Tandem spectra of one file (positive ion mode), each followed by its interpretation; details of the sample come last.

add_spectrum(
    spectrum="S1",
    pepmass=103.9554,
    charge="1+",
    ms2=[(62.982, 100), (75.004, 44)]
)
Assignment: Reads as inorganic or metal-containing ion. This scan alone may not settle the call. Eluted at 630 s.

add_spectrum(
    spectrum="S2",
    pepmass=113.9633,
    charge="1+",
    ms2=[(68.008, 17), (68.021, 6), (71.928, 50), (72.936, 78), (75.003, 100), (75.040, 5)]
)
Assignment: Reads as inorganic or metal-containing ion. This scan alone may not settle the call. Eluted at 642 s.

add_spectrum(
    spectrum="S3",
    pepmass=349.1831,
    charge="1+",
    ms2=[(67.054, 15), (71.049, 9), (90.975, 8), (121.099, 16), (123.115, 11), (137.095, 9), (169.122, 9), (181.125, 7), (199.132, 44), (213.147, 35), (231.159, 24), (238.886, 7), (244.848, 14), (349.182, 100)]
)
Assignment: Candidate ion formulas, none certain: C14H30NaO8+, score 0.22. Eluted at 649 s.

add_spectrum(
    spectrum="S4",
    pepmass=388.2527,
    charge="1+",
    ms2=[(84.080, 11), (86.096, 3), (89.059, 100, "C4H9O2+ (piece *CCOCCO)"), (89.097, 3), (90.062, 3), (102.089, 8), (133.085, 20, "C6H13O3+ (piece *CCOCCOCCO)"), (135.001, 3), (158.061, 6), (177.111, 12), (202.105, 13), (371.228, 4), (372.226, 6)]
)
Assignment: [M+NH4]+ of C16H34O9, probably Octaethylene glycol, OCCOCCOCCOCCOCCOCCOCCOCCO. Class: Organooxygen compounds. This scan alone may not settle the call. Eluted at 620 s.
Chance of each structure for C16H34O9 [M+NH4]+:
  Octaethylene glycol, OCCOCCOCCOCCOCCOCCOCCOCCO (0.85)
  none of these (0.15)

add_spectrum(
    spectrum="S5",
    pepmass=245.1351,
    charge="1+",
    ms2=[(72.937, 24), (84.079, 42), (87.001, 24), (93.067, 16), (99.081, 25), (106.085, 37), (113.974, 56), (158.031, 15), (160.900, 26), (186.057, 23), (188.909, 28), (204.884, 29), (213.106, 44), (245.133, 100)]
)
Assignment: No confident match or formula. Eluted at 625 s.

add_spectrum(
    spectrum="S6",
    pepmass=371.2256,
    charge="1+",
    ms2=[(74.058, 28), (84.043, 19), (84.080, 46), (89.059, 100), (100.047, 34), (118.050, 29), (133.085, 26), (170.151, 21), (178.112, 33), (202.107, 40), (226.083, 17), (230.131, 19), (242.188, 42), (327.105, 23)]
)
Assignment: No annotation. Eluted at 622 s.

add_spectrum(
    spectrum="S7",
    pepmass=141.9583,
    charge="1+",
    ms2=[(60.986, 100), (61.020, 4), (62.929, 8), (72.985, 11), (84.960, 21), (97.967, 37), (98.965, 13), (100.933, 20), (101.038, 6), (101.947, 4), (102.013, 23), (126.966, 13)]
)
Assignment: Reads as inorganic or metal-containing ion. Eluted at 633 s.

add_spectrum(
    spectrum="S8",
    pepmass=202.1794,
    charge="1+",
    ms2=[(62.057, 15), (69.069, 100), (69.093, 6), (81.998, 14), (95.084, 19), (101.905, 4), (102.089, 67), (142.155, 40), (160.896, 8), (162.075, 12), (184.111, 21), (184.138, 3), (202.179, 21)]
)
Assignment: Tentative composition C11H24NO2+. Much of the strong signal is not assigned to this ion. Eluted at 638 s.

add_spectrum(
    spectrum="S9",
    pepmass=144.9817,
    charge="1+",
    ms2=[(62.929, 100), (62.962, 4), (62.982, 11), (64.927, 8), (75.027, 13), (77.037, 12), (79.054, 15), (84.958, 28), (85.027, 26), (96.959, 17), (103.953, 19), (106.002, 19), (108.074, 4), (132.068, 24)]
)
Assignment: Reads as inorganic or metal-containing ion. This scan alone may not settle the call. Eluted at 647 s.

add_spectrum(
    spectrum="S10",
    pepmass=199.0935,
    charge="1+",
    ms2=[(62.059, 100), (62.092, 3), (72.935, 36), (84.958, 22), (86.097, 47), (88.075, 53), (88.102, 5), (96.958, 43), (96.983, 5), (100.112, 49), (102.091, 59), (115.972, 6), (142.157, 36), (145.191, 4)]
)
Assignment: Not annotated. Eluted at 631 s.

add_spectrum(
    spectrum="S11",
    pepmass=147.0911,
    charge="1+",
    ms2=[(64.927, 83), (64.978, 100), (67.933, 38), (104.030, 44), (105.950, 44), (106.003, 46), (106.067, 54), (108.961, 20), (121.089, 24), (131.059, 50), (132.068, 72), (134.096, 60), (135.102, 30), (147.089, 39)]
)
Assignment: Tentative composition C9H11N2+. Much of the strong signal is not assigned to this ion. Eluted at 631 s.

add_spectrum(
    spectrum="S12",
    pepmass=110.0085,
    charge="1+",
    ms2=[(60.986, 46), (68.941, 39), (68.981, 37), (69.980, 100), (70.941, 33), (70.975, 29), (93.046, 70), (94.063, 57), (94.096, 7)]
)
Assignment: Reads as inorganic or metal-containing ion. Eluted at 655 s.

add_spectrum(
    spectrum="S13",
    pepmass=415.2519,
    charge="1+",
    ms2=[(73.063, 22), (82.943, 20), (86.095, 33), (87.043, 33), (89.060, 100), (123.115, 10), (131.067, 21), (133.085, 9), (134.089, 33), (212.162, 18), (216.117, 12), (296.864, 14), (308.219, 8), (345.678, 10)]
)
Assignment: No annotation. Eluted at 646 s.

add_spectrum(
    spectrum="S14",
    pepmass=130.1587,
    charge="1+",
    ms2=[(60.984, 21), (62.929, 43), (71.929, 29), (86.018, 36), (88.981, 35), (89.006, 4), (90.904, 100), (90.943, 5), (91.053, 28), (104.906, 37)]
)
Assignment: Tentative composition C8H20N+. This scan alone may not settle the call. Much of the strong signal is not assigned to this ion. Eluted at 646 s.

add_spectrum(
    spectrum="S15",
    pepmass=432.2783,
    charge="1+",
    ms2=[(60.044, 7), (73.065, 8, "C4H9O+"), (87.043, 12), (89.059, 100, "C4H9O2+ (piece *CCOCCO)"), (129.103, 4), (133.086, 52, "C6H13O3+ (piece *CCOCCOCCO)"), (155.070, 4, "C8H11O3+"), (177.113, 9, "C8H17O4+ (piece *CCOCCOCCOCCO)"), (179.046, 5), (202.105, 9), (290.127, 5), (298.883, 5), (327.200, 5, "C14H31O8+ (piece *OCCOCCOCCOCCOCCOCCOCCO)"), (415.251, 12, "C18H39O10+")]
)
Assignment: [M+NH4]+ of C18H38O10, probably Nonaethylene glycol, OCCOCCOCCOCCOCCOCCOCCOCCOCCO. Class: Organooxygen compounds. Eluted at 644 s.
Chance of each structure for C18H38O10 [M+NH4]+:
  Nonaethylene glycol, OCCOCCOCCOCCOCCOCCOCCOCCOCCO (0.83)
  none of these (0.17)

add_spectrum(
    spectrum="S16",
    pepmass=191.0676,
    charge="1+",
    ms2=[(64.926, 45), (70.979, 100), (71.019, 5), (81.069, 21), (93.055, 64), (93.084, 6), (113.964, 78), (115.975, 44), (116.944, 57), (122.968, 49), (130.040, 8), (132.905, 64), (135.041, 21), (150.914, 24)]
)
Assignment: Unknown. Eluted at 627 s.

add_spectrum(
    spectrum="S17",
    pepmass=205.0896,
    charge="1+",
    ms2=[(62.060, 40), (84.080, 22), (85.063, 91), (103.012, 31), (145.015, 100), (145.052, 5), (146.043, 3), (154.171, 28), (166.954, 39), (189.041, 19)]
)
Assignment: No annotation. Eluted at 625 s.

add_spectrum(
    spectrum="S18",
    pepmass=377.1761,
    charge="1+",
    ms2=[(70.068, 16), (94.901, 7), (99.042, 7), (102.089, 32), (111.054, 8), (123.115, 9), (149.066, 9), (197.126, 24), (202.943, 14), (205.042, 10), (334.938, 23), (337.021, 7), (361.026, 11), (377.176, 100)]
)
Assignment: Tentative composition C19H30NaO4S+. Another ion of the same compound would help confirm this. Eluted at 655 s.

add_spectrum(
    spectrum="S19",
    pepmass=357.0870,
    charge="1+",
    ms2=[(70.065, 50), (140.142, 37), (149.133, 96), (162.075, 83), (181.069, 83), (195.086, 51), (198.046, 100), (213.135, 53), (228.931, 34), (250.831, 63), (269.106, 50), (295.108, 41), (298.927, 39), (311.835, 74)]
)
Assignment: [M+Na]+ of C16H18N2O4S; a weak lead is Penicillin G, CC1(C)SC2C(NC(=O)Cc3ccccc3)C(=O)N2C1C(=O)O or something close to it. Eluted at 636 s.

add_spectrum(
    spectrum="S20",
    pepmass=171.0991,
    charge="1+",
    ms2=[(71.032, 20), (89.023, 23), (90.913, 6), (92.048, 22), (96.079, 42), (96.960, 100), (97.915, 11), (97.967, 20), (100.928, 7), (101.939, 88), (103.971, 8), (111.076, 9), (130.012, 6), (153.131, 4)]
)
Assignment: No annotation. Eluted at 638 s.

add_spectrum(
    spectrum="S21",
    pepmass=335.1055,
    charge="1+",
    ms2=[(81.044, 5, "C4H5N2+"), (91.054, 10, "C7H7+"), (100.038, 4, "C4H6NO2+"), (114.038, 4), (128.053, 24, "C6H10NS+"), (159.090, 6), (160.042, 13, "C6H10NO2S+"), (173.051, 3), (174.058, 5, "C7H12NO2S+"), (176.070, 11, "C10H10NO2+"), (190.055, 4, "C10H10N2S+•"), (289.100, 27, "C15H17N2O2S+"), (290.103, 5), (335.104, 100, "C16H19N2O4S+ precursor")]
)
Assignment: [M+H]+ of C16H18N2O4S; probably Penicillin G, CC1(C)SC2C(NC(=O)Cc3ccccc3)C(=O)N2C1C(=O)O or a near isomer. Class: Peptidomimetics. Eluted at 633 s.
Chance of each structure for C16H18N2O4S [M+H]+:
  Penicillin G, CC1(C)SC2C(NC(=O)Cc3ccccc3)C(=O)N2C1C(=O)O (0.82)
  benzylpenillic acid, CC1(C)SC2C(C(=O)O)N=C(Cc3ccccc3)N2C1C(=O)O (0.06)
  none of these (0.12)

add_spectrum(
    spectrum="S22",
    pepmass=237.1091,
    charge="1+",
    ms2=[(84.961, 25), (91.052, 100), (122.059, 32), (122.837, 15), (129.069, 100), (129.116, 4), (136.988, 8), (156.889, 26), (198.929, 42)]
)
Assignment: Precursor loses C6H10O4 to 91.052. Eluted at 650 s.

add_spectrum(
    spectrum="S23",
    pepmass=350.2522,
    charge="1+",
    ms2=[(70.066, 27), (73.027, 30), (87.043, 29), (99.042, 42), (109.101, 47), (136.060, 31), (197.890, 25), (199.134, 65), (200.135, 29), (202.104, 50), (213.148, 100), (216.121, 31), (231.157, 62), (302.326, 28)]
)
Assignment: Unknown. Eluted at 647 s.

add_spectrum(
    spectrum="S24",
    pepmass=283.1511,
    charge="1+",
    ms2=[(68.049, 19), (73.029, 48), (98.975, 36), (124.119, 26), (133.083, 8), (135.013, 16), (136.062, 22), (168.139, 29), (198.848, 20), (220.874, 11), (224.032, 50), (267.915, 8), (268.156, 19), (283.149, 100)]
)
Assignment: Not annotated. Eluted at 641 s.

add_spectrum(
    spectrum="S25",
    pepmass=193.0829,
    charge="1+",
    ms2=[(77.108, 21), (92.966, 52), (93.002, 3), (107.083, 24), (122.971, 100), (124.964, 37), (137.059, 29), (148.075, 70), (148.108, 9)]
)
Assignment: Precursor loses C3H2O3 to 107.083. Eluted at 635 s.

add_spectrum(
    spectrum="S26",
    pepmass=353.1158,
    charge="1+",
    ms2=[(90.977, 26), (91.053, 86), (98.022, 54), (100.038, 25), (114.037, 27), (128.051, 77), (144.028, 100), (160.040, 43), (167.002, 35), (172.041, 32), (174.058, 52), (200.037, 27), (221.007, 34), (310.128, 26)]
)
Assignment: The ion is C16H21N2O5S+. This scan alone may not settle the call. Eluted at 627 s.

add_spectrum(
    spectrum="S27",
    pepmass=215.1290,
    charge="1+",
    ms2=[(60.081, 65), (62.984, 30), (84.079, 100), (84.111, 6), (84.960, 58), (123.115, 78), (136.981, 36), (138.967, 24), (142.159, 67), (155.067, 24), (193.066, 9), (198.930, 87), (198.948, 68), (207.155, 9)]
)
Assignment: No annotation. Eluted at 655 s.

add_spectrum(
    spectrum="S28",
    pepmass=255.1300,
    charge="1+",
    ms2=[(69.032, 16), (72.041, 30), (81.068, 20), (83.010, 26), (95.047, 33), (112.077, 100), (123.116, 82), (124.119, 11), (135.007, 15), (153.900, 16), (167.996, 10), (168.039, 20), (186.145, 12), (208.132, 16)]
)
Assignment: Not annotated. Eluted at 633 s.

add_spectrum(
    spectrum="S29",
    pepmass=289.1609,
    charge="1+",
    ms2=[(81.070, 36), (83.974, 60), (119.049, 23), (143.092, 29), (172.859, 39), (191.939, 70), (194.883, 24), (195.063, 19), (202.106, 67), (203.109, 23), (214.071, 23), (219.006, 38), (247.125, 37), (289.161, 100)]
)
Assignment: No confident match or formula. Eluted at 636 s.

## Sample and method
Species: Homo sapiens
Acquired on: 6540 Q-TOF LC/MS
Treatment: IL-12/IL-18 plus anti-CD3/CD28
Material: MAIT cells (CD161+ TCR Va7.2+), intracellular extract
Time: 16 h
Data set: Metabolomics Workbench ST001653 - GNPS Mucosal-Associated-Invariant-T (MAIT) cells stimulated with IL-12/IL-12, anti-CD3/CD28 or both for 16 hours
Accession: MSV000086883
